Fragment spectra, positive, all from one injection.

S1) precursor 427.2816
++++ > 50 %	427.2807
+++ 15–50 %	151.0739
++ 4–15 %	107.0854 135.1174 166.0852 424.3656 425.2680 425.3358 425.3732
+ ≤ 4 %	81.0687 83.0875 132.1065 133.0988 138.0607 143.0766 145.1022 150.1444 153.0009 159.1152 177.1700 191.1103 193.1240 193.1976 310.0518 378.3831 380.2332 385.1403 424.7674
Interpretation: Small ions: 159.1152 C12H15+, 107.0854 C8H11+, 81.0687 C6H9+. Elutes at 9.0 min.

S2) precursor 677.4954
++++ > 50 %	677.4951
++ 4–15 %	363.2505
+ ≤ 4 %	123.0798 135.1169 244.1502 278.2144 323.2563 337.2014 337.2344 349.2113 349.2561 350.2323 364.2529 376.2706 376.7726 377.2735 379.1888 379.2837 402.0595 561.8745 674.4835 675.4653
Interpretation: Small ions: 135.1169 C10H15+, 123.0798 C8H11O+. Elutes at 9.4 min.

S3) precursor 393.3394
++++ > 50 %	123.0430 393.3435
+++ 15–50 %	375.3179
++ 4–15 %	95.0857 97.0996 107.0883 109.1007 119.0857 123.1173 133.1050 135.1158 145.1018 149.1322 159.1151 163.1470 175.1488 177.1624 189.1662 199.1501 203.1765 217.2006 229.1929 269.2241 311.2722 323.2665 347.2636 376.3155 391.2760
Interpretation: Small ions: 135.1158 C10H15+, 119.0857 C9H11+, 95.0857 C7H11+. Elutes at 9.5 min.

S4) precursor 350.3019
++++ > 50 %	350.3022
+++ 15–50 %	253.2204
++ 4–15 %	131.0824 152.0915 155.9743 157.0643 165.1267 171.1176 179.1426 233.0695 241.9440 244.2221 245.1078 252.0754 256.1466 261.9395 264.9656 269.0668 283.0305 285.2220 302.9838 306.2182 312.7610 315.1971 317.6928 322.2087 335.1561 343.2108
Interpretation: Ion formula C20H41NNaO2+; adduct and structure open. This ion alone may not settle the call. Elutes at 9.7 min.

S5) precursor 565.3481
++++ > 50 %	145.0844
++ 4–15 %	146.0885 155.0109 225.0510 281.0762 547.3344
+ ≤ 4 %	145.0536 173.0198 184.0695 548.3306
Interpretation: C28H54O9P+; most likely C28H53O9P as [M+H]+. No structure assigned. (p = 0.94). Elutes at 9.8 min.

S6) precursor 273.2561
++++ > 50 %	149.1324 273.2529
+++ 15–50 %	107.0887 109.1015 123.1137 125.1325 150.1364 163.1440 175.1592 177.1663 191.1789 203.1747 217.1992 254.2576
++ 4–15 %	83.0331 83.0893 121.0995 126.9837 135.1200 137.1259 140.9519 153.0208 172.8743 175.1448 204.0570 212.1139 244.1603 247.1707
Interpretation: Small ions: 149.1324 C11H17+, 125.1325 C9H17+. Elutes at 9.8 min.

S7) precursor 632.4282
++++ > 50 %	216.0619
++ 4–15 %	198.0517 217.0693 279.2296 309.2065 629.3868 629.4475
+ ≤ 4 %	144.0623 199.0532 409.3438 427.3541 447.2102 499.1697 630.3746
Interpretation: Ranked ion formulas (unconfirmed): C33H63NO8P+ (66% of fragment height). Elutes at 9.8 min.

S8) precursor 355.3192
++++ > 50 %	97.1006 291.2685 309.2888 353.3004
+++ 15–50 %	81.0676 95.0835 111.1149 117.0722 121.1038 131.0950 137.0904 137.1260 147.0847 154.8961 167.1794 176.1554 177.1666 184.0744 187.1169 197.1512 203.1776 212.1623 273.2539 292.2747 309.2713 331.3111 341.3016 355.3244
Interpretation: Ion formula probably C22H43O3+. Elutes at 10.3 min.

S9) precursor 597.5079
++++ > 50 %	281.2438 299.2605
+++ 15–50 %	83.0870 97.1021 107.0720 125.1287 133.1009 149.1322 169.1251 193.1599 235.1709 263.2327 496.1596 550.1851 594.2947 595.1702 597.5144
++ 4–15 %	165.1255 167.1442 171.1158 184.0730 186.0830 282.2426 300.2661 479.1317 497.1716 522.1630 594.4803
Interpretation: The ion at 299.2605 would be the monomer if this is a proton-bound dimer. Small ions: 171.1158 C13H15+, 149.1322 C11H17+, 133.1009 C10H13+. Elutes at 10.6 min.

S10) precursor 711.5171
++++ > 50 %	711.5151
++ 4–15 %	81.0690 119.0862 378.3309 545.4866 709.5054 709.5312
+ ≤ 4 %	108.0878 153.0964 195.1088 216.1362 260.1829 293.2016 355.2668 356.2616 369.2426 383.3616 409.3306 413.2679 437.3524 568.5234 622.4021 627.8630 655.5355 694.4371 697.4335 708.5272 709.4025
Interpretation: Ion formula probably C42H72NaO7+. This ion alone may not settle the call. Elutes at 10.7 min.

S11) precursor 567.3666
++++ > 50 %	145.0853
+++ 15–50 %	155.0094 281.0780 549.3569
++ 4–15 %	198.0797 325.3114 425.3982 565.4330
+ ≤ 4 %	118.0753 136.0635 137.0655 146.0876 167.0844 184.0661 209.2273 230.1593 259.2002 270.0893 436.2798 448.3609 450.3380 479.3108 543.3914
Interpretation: Losses from the precursor: H2O to 549.3569. Small ions: 145.0853 C7H13O3+. Elutes at 10.8 min.

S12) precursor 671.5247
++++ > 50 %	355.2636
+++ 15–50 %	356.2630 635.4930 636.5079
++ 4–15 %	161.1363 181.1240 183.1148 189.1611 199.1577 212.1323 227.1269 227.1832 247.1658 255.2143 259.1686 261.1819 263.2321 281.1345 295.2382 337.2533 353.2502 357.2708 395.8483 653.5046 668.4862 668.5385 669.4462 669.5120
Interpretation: Ion formula probably C42H71O6+. Elutes at 10.8 min.

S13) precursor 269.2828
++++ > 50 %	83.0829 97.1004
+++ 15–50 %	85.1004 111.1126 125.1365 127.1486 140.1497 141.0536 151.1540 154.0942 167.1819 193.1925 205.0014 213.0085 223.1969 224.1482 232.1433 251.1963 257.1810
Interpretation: C18H37O+; most likely C18H36O as [M+H]+. No structure assigned. Much of the strong signal is not assigned to this ion. Elutes at 10.8 min.

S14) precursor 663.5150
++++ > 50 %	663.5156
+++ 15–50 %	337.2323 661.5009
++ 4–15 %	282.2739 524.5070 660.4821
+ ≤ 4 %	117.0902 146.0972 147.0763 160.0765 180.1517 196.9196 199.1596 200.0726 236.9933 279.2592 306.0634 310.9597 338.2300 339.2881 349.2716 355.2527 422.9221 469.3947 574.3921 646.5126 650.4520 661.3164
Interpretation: Ion formula probably C38H72NaO7+. Elutes at 10.8 min.

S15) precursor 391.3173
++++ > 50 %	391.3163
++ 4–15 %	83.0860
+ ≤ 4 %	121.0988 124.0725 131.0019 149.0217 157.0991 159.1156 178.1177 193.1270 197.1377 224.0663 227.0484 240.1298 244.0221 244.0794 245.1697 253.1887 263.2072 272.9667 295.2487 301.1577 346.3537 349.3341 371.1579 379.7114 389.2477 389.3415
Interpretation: Small ions: 159.1156 C12H15+. Elutes at 11.1 min.

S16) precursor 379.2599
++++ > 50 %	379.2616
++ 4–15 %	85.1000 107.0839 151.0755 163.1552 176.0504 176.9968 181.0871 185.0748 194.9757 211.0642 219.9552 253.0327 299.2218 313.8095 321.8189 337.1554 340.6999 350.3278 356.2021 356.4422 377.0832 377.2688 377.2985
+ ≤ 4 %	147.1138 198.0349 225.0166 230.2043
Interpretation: Small ions: 163.1552 C6H19N4O+, 85.1000 C6H13+. Elutes at 11.1 min.

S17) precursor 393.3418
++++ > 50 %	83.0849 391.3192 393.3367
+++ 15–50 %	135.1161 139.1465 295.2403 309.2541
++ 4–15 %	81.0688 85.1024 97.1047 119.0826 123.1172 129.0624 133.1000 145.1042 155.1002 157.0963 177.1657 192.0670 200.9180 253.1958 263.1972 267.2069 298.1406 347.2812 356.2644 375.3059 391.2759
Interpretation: Small ions: 135.1161 C10H15+, 83.0849 C6H11+, 81.0688 C6H9+. Elutes at 11.1 min.

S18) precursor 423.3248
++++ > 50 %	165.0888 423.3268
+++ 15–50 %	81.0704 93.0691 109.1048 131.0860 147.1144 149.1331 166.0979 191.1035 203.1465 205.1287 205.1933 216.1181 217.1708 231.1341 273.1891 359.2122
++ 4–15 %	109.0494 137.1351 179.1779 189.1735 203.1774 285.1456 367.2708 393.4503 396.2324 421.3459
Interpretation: Small ions: 93.0691 C7H9+. Elutes at 11.1 min.

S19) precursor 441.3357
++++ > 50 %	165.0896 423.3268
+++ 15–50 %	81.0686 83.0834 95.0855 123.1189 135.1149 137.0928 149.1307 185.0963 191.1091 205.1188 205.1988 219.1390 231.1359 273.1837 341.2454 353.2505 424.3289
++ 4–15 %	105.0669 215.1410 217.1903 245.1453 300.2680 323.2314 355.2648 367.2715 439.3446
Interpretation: Ion formula probably C29H45O3+. Elutes at 11.1 min.

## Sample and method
Source: Mus musculus
MS platform: maXis
Sample: material: feces; treatment: control with PIC
Dataset: CalTech murine model autism study
Repository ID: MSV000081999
